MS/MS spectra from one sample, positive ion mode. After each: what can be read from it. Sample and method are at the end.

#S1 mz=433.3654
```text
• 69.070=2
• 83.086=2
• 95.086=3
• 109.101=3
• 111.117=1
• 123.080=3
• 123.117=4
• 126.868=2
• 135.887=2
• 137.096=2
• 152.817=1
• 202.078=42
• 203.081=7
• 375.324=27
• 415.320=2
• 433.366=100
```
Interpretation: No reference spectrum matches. No formula scored well. Low-mass fragments fit 123.117 C9H15+, 109.101 C8H13+, 95.086 C7H11+. RT 11.4 min.

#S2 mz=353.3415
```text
• 57.070=12 [C4H9+]
• 69.070=66 [C5H9+]
• 81.070=13 [C6H9+]
• 83.086=45 [C6H11+]
• 95.085=37 [C7H11+]
• 97.101=41 [C7H13+]
• 109.101=64 [C8H13+]
• 111.117=42 [C8H15+]
• 123.042=12
• 123.117=41 [C9H15+]
• 125.133=16 [C9H17+]
• 137.132=25 [C10H17+]
• 149.132=16 [C11H17+]
• 151.148=33 [C11H19+]
• 191.180=18 [C14H23+ loss of C9H22O2]
• 202.078=100
• 203.081=20
• 353.341=47 [precursor]
```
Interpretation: Ion C23H45O2+, likely [M+H]+ of C23H44O2; structure open. (p = 0.92). RT 11.4 min.

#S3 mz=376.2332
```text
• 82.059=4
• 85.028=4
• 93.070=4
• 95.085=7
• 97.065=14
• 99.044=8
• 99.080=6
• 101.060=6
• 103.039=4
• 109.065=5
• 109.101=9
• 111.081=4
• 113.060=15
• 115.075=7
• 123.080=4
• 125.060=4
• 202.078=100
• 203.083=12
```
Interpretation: Best ion formula, uncertain: C18H34NO7+. Another ion of the same compound would help confirm this. RT 11.3 min.

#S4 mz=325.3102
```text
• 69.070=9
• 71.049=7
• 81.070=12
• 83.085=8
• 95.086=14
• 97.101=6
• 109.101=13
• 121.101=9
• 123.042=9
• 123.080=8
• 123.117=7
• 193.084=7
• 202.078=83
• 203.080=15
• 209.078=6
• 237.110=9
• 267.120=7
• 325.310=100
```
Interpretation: Best ion formula, uncertain: C21H41O2+. The call may need more than this one scan. RT 11.4 min.

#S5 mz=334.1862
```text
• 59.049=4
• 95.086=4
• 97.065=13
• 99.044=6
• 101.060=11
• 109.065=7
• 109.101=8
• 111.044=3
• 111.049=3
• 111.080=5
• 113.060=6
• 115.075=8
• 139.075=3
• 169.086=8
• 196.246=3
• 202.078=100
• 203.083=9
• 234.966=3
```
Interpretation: Best ion formula, uncertain: C15H28NO7+. Another ion of the same compound would help confirm this. Much of the strong signal is not assigned to this ion. RT 11.5 min.

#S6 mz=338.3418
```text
• 57.070=13 [C4H9+]
• 69.070=15 [C5H9+]
• 71.086=11 [C5H11+]
• 81.070=11 [C6H9+]
• 83.086=21 [C6H11+]
• 85.101=7 [C6H13+]
• 95.086=15 [C7H11+]
• 97.101=22 [C7H13+]
• 100.076=8 [C5H10NO+]
• 109.101=9 [C8H13+]
• 111.080=8 [C7H11O+]
• 111.117=14 [C8H15+]
• 114.091=9 [C6H12NO+]
• 121.101=7 [C9H13+]
• 202.078=40
• 303.305=13 [C22H39+ loss of H2O + NH3]
• 321.316=21 [C22H41O+ loss of NH3]
• 338.342=100 [precursor]
```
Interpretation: Composition C22H44NO+; not identified further. (p = 0.99). RT 11.5 min.

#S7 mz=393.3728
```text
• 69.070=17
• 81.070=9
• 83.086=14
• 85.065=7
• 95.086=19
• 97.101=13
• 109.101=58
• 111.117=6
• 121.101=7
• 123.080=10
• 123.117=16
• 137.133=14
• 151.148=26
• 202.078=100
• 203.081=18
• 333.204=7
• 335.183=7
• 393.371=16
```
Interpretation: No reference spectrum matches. No formula scored well. Low-mass fragments fit 151.148 C11H19+, 137.133 C10H17+, 123.117 C9H15+, 121.101 C9H13+, 111.117 C8H15+, 109.101 C8H13+, 97.101 C7H13+, 95.086 C7H11+, 85.065 C5H9O+, 83.086 C6H11+, 81.070 C6H9+, 69.070 C5H9+. RT 11.4 min.

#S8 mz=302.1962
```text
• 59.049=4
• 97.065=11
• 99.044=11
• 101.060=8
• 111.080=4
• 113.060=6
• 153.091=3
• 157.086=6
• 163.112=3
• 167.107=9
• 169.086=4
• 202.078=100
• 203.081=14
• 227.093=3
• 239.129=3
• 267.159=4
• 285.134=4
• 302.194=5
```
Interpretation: Best ion formula, uncertain: C15H28NO5+. Much of the strong signal is not assigned to this ion. RT 11.4 min.

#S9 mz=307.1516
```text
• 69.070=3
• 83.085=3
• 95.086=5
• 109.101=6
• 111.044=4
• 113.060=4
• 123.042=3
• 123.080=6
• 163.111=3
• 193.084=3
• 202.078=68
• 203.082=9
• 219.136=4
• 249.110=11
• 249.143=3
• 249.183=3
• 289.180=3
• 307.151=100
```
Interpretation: Best ion formula, uncertain: C15H24NaO5+. RT 11.5 min.

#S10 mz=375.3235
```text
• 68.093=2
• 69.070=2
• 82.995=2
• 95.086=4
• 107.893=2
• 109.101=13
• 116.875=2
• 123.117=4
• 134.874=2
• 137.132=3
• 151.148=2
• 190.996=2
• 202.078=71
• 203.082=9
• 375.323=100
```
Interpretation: Composition C23H44NaO2+; not identified further. Another ion of the same compound would help confirm this. RT 11.4 min.

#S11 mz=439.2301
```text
• 95.086=4 [C7H11+]
• 97.065=4
• 109.101=10 [C8H13+]
• 123.042=6 [C5H8NaO2+]
• 123.081=5
• 123.117=4
• 179.104=5 [C9H16NaO2+]
• 193.084=5 [C9H14NaO3+]
• 195.099=5 [C9H16NaO3+]
• 202.078=100
• 203.082=15
• 209.079=8 [C9H14NaO4+]
• 237.109=7 [C11H18NaO4+]
• 251.126=5 [C12H20NaO4+ loss of C9H16O4]
• 267.121=8 [C12H20NaO5+ loss of C9H16O3]
• 351.178=4
• 379.208=8
• 439.230=55 [precursor]
```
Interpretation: Best ion formula, uncertain: C21H36NaO8+. (p = 0.75). RT 11.5 min.

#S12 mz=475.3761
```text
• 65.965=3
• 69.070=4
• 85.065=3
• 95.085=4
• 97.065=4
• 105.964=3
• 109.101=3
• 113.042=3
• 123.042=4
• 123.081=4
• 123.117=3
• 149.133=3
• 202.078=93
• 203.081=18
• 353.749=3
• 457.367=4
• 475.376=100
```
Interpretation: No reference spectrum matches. Candidate ion formulas, none certain: C28H52NaO4+ (67% of fragment height). RT 11.5 min.

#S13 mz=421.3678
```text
• 69.070=20 [C5H9+]
• 81.070=9 [C6H9+]
• 83.086=12 [C6H11+]
• 95.086=24 [C7H11+]
• 97.101=12 [C7H13+]
• 109.101=41 [C8H13+]
• 111.044=9 [C6H7O2+]
• 111.117=13 [C8H15+]
• 121.101=10 [C9H13+]
• 123.081=8
• 123.117=22 [C9H15+]
• 137.096=9 [C9H13O+]
• 137.133=12 [C10H17+]
• 151.148=15 [C11H19+]
• 202.078=100
• 203.082=15
• 403.357=21 [C27H47O2+ loss of H2O]
• 421.368=68 [precursor]
```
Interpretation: Composition C27H49O3+; not identified further. (p = 0.97). RT 11.4 min.

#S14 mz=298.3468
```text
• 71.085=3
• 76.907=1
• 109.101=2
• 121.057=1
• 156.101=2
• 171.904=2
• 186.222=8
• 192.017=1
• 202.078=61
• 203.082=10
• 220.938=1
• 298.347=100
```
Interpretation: Best ion formula, uncertain: C20H44N+. RT 11.4 min.

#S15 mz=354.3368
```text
• 57.070=7 [C4H9+]
• 69.070=19 [C5H9+]
• 71.086=6 [C5H11+]
• 81.070=12 [C6H9+]
• 83.085=24 [C6H11+]
• 95.086=14 [C7H11+]
• 97.101=20 [C7H13+]
• 103.075=15 [C5H11O2+]
• 109.101=6 [C8H13+]
• 111.117=14 [C8H15+]
• 123.117=7 [C9H15+]
• 135.117=5 [C10H15+]
• 202.078=100
• 203.083=16
• 301.289=7 [C22H37+ loss of 2 H2O + NH3]
• 319.300=16 [C22H39O+ loss of H2O + NH3]
• 336.328=7
• 354.337=17 [precursor]
```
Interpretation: Best ion formula, uncertain: C22H44NO2+. (p = 0.81). RT 11.3 min.

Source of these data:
MS platform: Orbitrap Exploris 480
Preparation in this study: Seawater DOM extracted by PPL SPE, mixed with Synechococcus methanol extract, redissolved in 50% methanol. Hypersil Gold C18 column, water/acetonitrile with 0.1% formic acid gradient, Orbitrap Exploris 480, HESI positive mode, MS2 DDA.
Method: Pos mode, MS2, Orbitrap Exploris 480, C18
Run type: pooled QC
Dataset: DOM Interlab Ring Trial LCMS - Lab 26
Tags: LCMS, DOM, Algal, Interlab
